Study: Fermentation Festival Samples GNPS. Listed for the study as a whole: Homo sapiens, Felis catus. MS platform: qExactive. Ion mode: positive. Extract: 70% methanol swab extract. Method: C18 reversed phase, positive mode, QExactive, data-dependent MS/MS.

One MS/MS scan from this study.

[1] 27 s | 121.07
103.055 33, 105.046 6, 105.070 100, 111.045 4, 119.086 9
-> No annotation.
